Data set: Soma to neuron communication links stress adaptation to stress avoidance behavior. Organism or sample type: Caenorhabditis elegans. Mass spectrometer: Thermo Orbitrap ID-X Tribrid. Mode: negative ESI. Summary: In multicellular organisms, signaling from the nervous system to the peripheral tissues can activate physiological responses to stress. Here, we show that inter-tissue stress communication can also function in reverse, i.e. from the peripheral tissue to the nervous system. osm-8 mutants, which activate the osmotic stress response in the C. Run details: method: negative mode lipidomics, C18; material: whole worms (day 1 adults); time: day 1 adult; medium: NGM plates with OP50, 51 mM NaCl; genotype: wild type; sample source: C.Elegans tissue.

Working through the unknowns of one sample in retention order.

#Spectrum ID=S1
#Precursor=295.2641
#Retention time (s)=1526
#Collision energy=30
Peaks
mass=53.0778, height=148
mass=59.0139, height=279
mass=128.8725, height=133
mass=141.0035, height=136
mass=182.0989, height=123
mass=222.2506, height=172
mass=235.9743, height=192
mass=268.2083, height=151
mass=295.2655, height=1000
Tentative composition C19H35O2-. A better scan would help confirm this. The spectrum may be mixed.

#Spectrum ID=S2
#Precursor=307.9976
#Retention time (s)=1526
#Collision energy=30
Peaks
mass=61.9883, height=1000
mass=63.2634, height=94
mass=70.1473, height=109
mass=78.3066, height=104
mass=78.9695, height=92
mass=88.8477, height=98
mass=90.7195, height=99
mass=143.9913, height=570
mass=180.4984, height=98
Reads as salt cluster ion (C6H9NO9Na3-). A better scan would help confirm this. (p = 0.93)

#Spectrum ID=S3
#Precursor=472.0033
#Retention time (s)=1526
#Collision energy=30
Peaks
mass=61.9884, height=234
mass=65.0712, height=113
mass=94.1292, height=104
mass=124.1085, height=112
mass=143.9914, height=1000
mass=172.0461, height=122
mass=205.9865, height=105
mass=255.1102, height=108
Reads as salt cluster ion (C10H15NO13Na5-). A better scan would help confirm this. (p = 0.69)

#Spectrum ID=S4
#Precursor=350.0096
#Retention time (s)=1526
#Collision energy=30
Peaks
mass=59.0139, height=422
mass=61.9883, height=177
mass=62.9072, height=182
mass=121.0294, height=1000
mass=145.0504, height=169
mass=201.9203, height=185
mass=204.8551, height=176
Unknown.

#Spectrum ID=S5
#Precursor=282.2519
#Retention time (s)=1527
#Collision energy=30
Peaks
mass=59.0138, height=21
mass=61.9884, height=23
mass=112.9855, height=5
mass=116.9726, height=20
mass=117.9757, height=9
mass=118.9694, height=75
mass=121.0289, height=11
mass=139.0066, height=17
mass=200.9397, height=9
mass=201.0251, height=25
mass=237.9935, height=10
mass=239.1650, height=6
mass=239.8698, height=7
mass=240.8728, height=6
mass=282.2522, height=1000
Tentative composition C18H33O2-. What was isolated is the M+1 isotope of that ion.

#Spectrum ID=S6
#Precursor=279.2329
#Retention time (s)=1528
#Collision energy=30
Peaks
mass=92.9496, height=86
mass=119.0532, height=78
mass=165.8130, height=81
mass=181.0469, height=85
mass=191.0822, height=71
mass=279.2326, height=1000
Tentative composition C18H31O2-. A better scan would help confirm this.

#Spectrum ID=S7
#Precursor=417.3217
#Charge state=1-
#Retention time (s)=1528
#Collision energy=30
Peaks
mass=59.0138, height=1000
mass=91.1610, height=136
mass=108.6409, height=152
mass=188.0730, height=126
Composition C23H45O6-; not identified further. A better scan would help confirm this. (p = 0.95).
Assigned peaks: 59.0138: C2H3O2-

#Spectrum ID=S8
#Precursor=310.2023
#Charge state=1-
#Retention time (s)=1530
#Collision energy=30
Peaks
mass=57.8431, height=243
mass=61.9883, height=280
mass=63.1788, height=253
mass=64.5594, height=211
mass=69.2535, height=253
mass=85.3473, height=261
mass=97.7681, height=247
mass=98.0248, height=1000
Tentative composition C17H28NO4-. A better scan would help confirm this. Much of the strong signal is not assigned to this ion.

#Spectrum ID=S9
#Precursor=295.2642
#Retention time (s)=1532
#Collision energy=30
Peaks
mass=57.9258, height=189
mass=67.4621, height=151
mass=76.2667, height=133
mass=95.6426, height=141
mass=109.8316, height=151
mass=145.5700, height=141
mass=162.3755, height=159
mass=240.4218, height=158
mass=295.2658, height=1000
Tentative composition C19H35O2-. A better scan would help confirm this.

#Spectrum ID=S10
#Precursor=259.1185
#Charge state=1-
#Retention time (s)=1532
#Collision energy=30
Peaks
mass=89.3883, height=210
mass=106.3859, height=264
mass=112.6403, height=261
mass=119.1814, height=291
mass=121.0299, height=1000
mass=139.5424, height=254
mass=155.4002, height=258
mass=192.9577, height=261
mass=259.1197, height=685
Composition C12H19O6-; not identified further. A better scan would help confirm this. Much of the strong signal is not assigned to this ion.

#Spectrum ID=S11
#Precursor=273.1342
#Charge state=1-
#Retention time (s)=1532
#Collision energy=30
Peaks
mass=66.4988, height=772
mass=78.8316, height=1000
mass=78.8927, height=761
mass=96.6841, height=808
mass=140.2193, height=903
Tentative composition C13H21O6-. A better scan would help confirm this. Much of the strong signal is not assigned to this ion.

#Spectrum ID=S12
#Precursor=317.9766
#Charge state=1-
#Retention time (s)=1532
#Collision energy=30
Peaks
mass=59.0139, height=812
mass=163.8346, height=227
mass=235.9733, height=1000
Reads as salt cluster ion (C6H11NO8PNaK-). A better scan would help confirm this. (p = 0.93)

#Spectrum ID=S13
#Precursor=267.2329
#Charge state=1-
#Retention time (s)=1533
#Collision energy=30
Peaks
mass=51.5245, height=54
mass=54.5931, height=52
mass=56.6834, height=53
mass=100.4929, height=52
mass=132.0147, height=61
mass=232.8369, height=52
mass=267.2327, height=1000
Tentative composition C17H31O2-. A better scan would help confirm this.

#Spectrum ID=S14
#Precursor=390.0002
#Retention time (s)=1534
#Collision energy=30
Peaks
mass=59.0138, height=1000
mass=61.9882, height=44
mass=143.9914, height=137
Reads as salt cluster ion (C8H12NO11Na4-). (p = 0.97) The spectrum may be mixed.

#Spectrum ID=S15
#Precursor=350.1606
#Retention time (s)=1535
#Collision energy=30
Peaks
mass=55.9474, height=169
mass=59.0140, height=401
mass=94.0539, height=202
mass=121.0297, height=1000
Composition C18H24NO6-; not identified further. A better scan would help confirm this. (p = 0.96) The spectrum may be mixed.
Assigned peaks: 121.0297: C7H5O2-; 59.0140: C2H3O2-

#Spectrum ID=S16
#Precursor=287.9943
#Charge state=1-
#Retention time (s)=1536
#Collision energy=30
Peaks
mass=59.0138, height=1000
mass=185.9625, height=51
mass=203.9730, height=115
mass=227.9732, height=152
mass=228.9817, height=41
Mass differences fit C2H4O2 to 227.9732. Formula candidates: C6H11NO8PS-, score 0.54. The first would be C6H12NO8PS as [M-H]-. Assuming C6H11NO8PS-: peaks explained: 227.9732 C4H7NO6PS-, 203.9730 C2H7NO6PS-, 185.9625 C2H5NO5PS-, 59.0138 C2H3O2-.

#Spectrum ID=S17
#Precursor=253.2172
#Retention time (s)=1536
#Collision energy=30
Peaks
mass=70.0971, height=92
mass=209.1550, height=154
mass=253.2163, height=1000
Tentative composition C16H29O2-. A better scan would help confirm this. (p = 0.88).
Assigned peaks: 253.2163: C16H29O2- (precursor); 209.1550: C13H21O2- (loss of C3H8)

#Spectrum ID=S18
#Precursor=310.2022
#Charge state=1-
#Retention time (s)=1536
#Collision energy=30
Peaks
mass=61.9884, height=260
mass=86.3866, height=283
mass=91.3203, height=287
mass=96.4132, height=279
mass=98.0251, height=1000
Tentative composition C17H28NO4-. A better scan would help confirm this. (p = 0.89).
Assigned peaks: 98.0251: C4H4NO2-

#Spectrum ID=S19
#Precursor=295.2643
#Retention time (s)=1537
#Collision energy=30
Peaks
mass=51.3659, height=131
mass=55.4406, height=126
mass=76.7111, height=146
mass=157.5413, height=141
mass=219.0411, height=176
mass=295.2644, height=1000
Tentative composition C19H35O2-. A better scan would help confirm this.

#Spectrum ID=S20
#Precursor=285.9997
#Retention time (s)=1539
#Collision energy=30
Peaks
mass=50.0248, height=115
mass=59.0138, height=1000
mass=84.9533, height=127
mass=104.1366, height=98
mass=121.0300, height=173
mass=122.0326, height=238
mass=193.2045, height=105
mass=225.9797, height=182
Mass differences fit C2H4O2 to 225.9797. Formula candidates: C6H10ClN3O6P-, score 0.11.

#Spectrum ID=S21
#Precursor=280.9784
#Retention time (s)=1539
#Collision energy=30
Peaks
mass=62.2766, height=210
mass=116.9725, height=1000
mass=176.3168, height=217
Reads as salt cluster ion (C6H9O6ClNa3-). A better scan would help confirm this. (p = 0.93) The spectrum may be mixed.

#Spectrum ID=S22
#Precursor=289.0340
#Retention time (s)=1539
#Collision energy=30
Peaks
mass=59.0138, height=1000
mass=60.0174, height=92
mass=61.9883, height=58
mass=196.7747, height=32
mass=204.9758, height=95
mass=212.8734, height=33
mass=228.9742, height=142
Unknown. The spectrum may be mixed.

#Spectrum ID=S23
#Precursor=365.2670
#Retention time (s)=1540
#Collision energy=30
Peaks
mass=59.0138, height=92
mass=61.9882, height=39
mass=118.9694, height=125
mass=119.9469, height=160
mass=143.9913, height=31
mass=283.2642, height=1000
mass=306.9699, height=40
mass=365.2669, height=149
Tentative composition C20H38NaO4-. Another ion of the same compound would help confirm this. (p = 0.76).
Assigned peaks: 365.2669: C20H38NaO4- (precursor); 283.2642: C18H35O2- (loss of C2H3NaO2); 59.0138: C2H3O2-

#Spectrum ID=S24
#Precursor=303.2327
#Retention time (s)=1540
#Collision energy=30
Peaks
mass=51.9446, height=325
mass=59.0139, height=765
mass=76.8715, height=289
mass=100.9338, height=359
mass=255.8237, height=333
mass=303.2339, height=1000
Tentative composition C20H31O2-. The spectrum may be mixed.

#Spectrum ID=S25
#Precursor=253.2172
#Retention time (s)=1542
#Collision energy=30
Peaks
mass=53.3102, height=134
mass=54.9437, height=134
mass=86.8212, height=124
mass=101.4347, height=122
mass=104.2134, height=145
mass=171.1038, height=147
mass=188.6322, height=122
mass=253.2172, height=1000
Tentative composition C16H29O2-. A better scan would help confirm this.
